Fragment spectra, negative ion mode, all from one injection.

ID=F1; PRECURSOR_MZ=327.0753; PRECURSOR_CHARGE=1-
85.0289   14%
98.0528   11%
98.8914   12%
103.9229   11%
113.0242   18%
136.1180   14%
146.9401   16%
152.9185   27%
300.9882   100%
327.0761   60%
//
Formula: undetermined. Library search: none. Retention time: 1.9 min. CE 40.

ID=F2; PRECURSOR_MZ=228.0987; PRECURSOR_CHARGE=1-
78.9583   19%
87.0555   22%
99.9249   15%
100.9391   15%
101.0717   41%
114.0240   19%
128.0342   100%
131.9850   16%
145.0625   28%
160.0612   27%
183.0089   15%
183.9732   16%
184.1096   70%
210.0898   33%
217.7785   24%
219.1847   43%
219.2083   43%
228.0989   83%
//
Formula: undetermined. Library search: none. Retention time: 1.9 min. CE 40.

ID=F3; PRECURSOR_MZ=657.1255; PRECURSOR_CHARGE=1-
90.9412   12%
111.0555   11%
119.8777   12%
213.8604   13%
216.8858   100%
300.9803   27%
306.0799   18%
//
Likely inorganic or metal-containing ion. Retention time: 1.9 min. CE 40.

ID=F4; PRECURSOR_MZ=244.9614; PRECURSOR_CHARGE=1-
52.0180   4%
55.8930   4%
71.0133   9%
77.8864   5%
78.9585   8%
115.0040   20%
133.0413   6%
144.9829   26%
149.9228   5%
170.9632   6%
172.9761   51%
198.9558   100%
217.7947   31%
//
Likely inorganic or metal-containing ion. Retention time: 1.9 min. CE 40.

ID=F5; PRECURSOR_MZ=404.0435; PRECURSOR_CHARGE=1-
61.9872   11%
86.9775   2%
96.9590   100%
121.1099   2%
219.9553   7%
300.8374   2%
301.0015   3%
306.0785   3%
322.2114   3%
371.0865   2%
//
Likely inorganic or metal-containing ion. A better scan would help confirm this. Retention time: 1.9 min. CE 40.

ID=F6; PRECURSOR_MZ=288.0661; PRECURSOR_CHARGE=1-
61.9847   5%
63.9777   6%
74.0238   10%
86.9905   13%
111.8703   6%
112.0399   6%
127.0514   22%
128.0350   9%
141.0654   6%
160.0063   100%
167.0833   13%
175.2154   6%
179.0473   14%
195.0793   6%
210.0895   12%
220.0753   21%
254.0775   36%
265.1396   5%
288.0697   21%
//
Losses from the precursor: H2S to 254.0775. Formula: undetermined. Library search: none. Retention time: 1.9 min. CE 40.

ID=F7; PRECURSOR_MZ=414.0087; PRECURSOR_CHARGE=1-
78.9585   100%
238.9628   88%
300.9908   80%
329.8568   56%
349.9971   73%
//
Likely inorganic or metal-containing ion. Retention time: 1.9 min. CE 40.

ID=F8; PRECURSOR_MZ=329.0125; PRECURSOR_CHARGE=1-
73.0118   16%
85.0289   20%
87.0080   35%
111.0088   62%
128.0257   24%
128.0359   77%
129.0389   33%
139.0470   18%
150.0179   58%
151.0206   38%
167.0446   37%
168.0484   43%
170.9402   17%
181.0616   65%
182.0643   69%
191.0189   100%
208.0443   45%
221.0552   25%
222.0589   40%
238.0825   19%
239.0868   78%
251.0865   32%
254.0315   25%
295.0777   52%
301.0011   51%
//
Formula: undetermined. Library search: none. The spectrum may be mixed. Retention time: 1.9 min. CE 40.

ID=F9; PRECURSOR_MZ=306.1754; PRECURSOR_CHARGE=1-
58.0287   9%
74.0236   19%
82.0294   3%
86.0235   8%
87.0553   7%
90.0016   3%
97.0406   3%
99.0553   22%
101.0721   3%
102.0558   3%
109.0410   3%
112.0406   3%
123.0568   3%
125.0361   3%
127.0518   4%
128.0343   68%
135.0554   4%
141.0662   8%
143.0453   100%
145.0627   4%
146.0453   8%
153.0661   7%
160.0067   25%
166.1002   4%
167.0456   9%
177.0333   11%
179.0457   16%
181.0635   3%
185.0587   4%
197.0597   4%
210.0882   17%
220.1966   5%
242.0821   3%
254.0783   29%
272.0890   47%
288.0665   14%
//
Formula: undetermined. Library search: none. The spectrum may be mixed. Retention time: 1.9 min. CE 40.

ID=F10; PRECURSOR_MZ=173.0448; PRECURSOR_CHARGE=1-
57.0338   2%
59.0132   4% C2H3O2-
67.0182   2%
67.0541   12% C5H7-
71.0127   7% C3H3O2-
85.0284   100% C4H5O2- (loss of C3H4O3)
89.0242   3%
99.0449   3%
100.9523   2%
104.9957   3%
111.0077   43% C5H3O3- (loss of C2H6O2)
111.0440   5% C6H7O2- (loss of CH2O3)
111.0816   3%
113.0233   35% C5H5O3- (loss of C2H4O2)
115.0026   19% C4H3O4- (loss of C3H6O)
116.9479   4%
128.8783   2%
128.9648   3%
129.0184   31% C5H5O4- (loss of C2H4O)
129.0546   8% C6H9O3- (loss of CO2)
131.0820   5%
132.9909   2%
144.9433   2%
152.9980   3%
154.9465   14%
173.0450   18% C7H9O5- (precursor)
//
Tentative composition C7H9O5-. The spectrum may be mixed. Retention time: 1.9 min. CE 40.

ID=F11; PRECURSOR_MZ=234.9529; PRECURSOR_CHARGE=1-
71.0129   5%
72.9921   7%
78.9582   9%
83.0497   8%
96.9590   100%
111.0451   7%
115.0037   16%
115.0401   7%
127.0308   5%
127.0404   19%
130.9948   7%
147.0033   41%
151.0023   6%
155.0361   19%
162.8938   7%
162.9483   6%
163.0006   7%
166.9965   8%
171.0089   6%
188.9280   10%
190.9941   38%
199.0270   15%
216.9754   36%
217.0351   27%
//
Formula: undetermined. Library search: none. The spectrum may be mixed. Retention time: 1.9 min. CE 40.

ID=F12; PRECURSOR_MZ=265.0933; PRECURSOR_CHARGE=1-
59.0130   41% C2H3O2-
62.8949   10%
68.9272   9%
71.0130   38% C3H3O2-
85.0290   26% C4H5O2-
89.0229   49% C3H5O3-
96.9600   16%
101.0237   16% C4H5O3-
103.0397   25% C4H7O3-
112.9851   15%
115.0037   41% C4H3O4-
119.0344   18% C4H7O4-
120.9466   11%
152.8949   19%
195.1657   11%
215.9033   38%
215.9260   65%
215.9483   15%
216.7651   29%
216.8045   14%
265.0921   100% C10H17O8- (precursor)
//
Tentative composition C10H17O8-. Retention time: 1.9 min. CE 40.
Candidates for C10H18O8 [M-H]-, with the chance of each: OCC1OC(OC2C(O)C2CO)C(O)C(O)C1O: 10% | O=C(O)CCCOC1OC(CO)C(O)C(O)C1O (in silico): 4% | other: 86%

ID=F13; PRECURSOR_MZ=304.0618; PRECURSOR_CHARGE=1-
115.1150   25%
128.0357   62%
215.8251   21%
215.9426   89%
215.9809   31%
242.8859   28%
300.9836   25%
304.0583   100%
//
Likely inorganic or metal-containing ion. The spectrum may be mixed. Retention time: 1.9 min. CE 40.

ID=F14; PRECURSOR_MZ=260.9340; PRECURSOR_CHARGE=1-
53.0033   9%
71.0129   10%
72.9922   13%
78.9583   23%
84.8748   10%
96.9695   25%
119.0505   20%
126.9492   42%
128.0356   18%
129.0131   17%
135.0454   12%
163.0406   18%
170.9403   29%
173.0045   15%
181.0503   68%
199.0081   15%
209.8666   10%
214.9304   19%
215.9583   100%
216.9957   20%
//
Formula: undetermined. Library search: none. The spectrum may be mixed. Retention time: 1.9 min. CE 40.

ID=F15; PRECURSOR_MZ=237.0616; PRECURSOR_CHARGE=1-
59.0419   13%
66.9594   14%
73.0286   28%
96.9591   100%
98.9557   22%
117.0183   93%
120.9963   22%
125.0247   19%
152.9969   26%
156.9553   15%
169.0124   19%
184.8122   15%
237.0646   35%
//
Tentative composition C8H13O8-. Another ion of the same compound would help confirm this. The spectrum may be mixed. Retention time: 1.9 min. CE 40.

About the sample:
Source: Triticum aestivum
Instrument: Thermo Q Exactive HF-X Orbitrap
Extract: 80% methanol
Material: grain
Method: negative polarity, C18
Strain: Zhengmai 7698
Run details: chromatography: Reversed phase; Thermo Hypersil GOLD C18 (100 x 2.1mm, 1.9um); sample source: wheat grains
Study: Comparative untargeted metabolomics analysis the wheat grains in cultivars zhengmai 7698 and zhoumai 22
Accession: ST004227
